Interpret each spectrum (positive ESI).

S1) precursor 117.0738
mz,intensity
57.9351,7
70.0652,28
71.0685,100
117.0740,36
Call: Composition C5H10NO2+; not identified further. The selected precursor is its M+1 isotope peak. It comes off at 1.8 min.

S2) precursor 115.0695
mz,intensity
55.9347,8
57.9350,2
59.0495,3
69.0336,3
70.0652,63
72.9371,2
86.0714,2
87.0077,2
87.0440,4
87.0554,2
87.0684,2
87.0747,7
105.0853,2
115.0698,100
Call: Best ion formula, uncertain: C4H8N3O+. The selected precursor is its M+1 isotope peak. It comes off at 1.8 min.

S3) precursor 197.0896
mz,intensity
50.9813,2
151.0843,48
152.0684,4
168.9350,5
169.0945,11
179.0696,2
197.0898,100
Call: Ion C7H14N2NaO3+, likely [M+Na]+ of C7H14N2O3; structure open. Likely class: Carboxylic acids and derivatives. It comes off at 1.9 min.
Structure candidates for C7H14N2O3 [M+Na]+, most likely first: 14% N2-Formyl Lysine, NCCCCC(NC=O)C(=O)O; 6% N-epsilon-Formyl-L-lysine, NC(CCCCNC=O)C(=O)O; 80% something else
Peaks: 197.0898 precursor; 169.0945 C6H14N2NaO2+ (loss of CO); 152.0684 C6H11NNaO2+ (loss of CH3NO); 151.0843 C6H12N2NaO+ (loss of CH2O2)

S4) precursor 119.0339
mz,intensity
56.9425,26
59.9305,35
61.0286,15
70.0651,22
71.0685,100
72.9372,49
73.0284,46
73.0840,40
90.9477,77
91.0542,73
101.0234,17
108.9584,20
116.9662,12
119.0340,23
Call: Mass differences fit H2O to 101.0234, CH2O2 to 73.0284. Fragments with one fitting formula: 101.0234 C4H5O3+, 73.0284 C3H5O2+, 61.0286 C2H5O2+. It comes off at 1.9 min.

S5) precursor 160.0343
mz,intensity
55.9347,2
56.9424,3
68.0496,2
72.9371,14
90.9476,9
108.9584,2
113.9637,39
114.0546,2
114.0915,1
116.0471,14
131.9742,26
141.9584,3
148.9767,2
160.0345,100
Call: Likely inorganic or metal-containing ion. It comes off at 1.9 min.

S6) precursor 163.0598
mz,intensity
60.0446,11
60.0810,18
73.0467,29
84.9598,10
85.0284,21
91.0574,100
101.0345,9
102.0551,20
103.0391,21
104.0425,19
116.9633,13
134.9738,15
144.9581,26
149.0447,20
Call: Best ion formula, uncertain: C6H11O5+. It comes off at 1.9 min.

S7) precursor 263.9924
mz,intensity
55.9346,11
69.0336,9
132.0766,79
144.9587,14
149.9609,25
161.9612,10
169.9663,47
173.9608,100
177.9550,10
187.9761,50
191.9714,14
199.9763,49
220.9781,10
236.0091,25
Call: Likely inorganic or metal-containing ion. It comes off at 1.9 min.

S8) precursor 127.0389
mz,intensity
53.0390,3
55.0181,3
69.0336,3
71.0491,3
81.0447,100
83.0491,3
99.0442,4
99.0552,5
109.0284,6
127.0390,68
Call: Composition C6H7O3+; not identified further. It comes off at 1.9 min.

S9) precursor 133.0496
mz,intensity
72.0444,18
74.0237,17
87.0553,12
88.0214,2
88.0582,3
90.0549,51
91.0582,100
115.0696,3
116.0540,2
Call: Best ion formula, uncertain: C5H9O4+. Much of the strong signal is not assigned to this ion. It comes off at 1.9 min.

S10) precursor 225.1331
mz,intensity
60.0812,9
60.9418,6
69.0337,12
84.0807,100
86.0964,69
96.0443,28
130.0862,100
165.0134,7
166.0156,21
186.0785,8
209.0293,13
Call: Fragments with one fitting formula: 130.0862 C6H12NO2+, 96.0443 C5H6NO+, 86.0964 C5H12N+, 84.0807 C5H10N+, 60.0812 C3H10N+. It comes off at 1.9 min.

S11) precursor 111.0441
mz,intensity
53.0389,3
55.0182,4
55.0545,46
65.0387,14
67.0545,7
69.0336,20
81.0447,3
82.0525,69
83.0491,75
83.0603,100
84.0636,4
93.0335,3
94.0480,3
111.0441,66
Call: Best ion formula, uncertain: C6H7O2+. It comes off at 1.9 min.

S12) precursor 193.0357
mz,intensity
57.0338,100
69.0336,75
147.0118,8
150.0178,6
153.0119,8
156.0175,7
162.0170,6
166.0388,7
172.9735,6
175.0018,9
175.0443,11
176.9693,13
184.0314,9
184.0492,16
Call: Best ion formula, uncertain: C6H10NO4S+. The selected precursor is its M+1 isotope peak. It comes off at 1.9 min.

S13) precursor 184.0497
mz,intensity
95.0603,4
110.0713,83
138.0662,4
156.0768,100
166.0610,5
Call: Fragments with one fitting formula: 110.0713 C5H8N3+. It comes off at 1.9 min.

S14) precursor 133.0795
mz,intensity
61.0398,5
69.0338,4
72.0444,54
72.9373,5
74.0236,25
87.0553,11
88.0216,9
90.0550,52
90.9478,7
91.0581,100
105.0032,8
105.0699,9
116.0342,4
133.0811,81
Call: Best ion formula, uncertain: C4H10N3O2+. The selected precursor is its M+1 isotope peak. It comes off at 1.9 min.

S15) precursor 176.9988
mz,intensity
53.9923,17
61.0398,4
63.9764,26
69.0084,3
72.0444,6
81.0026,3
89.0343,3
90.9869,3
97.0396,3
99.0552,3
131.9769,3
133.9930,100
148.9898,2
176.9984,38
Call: Mass differences fit HNCO to 133.9930. It comes off at 1.9 min.

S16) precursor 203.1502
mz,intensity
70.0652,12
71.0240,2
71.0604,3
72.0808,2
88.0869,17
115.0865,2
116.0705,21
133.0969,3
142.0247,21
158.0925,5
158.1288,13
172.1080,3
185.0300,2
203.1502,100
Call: Composition C8H19N4O2+; not identified further. Likely class: Carboxylic acids and derivatives. It comes off at 1.9 min.
Peaks: 203.1502 precursor; 172.1080 C7H14N3O2+ (loss of CH5N); 158.1288 C7H16N3O+ (loss of CH3NO); 158.0925 C6H12N3O2+ (loss of C2H7N); 133.0969 C5H13N2O2+ (loss of C3H6N2); 116.0705 C5H10NO2+ (loss of C3H9N3); 115.0865 C5H11N2O+ (loss of C3H8N2O); 88.0869 C3H10N3+; 72.0808 C4H10N+; 71.0604 C3H7N2+; 71.0240 C2H3N2O+; 70.0652 C4H8N+

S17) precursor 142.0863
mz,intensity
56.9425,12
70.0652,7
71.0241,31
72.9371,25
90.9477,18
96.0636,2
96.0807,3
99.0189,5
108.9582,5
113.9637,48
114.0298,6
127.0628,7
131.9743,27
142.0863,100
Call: Best ion formula, uncertain: C7H12NO2+. Much of the strong signal is not assigned to this ion. It comes off at 1.9 min.

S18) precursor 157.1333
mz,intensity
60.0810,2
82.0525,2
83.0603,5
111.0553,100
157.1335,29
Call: Composition C8H17N2O+; not identified further. This ion alone may not settle the call. Much of the strong signal is not assigned to this ion. It comes off at 1.9 min.

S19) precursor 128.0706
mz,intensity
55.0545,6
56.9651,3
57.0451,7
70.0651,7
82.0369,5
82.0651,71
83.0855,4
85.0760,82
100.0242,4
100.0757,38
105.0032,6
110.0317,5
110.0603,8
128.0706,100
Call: Composition C6H10NO2+; not identified further. Likely class: Carboxylic acids and derivatives. It comes off at 2.0 min.
Peaks: 128.0706 precursor; 110.0603 C6H8NO+ (loss of H2O); 100.0757 C5H10NO+ (loss of CO); 82.0651 C5H8N+ (loss of CH2O2); 70.0651 C4H8N+ (loss of C2H2O2); 55.0545 C4H7+ (loss of C2H3NO2)

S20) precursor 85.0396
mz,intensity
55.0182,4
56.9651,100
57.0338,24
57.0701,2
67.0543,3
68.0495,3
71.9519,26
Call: Composition C3H5N2O+; not identified further. This ion alone may not settle the call. It comes off at 2.0 min.

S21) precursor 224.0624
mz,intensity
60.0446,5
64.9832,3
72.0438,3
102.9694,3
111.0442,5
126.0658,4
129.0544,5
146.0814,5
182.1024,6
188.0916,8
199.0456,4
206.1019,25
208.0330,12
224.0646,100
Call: Fragments with one fitting formula: 129.0544 C6H9O3+, 126.0658 C5H8N3O+, 60.0446 C2H6NO+. It comes off at 2.0 min.

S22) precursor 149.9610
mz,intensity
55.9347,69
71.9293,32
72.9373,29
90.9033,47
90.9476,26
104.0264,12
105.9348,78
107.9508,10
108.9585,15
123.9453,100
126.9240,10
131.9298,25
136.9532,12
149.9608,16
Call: Likely inorganic or metal-containing ion. It comes off at 2.0 min.

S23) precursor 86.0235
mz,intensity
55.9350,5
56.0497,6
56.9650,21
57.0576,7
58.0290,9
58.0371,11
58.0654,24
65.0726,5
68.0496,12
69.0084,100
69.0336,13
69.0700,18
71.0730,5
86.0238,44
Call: Composition C3H4NO2+; not identified further. This ion alone may not settle the call. It comes off at 2.0 min.

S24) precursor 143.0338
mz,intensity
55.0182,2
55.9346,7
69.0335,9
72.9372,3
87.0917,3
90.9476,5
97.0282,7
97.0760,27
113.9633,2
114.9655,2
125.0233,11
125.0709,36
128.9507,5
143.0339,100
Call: Ion C6H7O4+, likely [M+H]+ of C6H6O4; structure open. It comes off at 2.0 min.

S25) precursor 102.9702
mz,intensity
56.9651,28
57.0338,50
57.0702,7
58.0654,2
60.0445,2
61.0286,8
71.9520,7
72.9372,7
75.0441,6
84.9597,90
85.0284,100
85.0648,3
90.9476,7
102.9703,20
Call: Likely inorganic or metal-containing ion. It comes off at 2.1 min.

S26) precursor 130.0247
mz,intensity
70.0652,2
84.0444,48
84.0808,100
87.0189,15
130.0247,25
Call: Ion C3H4N3O3+, likely [M+H]+ of C3H3N3O3; structure open. Much of the strong signal is not assigned to this ion. It comes off at 2.1 min.

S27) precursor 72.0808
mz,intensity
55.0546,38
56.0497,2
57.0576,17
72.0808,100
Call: Ion C4H10N+, likely [M+H]+ of C4H9N; structure open. It comes off at 2.1 min.
Peaks: 72.0808 precursor; 56.0497 C3H6N+ (loss of CH4); 55.0546 C4H7+ (loss of NH3)

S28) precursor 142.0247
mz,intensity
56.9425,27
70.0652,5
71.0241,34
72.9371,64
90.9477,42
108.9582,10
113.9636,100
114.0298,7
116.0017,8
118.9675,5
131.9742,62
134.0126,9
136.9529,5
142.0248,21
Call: Likely inorganic or metal-containing ion. It comes off at 2.1 min.

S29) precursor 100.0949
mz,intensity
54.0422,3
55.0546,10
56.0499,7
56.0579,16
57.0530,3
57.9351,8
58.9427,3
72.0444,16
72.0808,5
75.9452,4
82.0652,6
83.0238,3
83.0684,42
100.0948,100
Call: Composition C5H11N2+; not identified further. The selected precursor is its M+1 isotope peak. It comes off at 2.1 min.

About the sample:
Source: Homo sapiens
Preparation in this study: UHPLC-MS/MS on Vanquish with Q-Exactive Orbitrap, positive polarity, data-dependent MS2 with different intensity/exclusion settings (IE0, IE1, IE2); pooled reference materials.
Material: serum (reference material SRM 971)
Method: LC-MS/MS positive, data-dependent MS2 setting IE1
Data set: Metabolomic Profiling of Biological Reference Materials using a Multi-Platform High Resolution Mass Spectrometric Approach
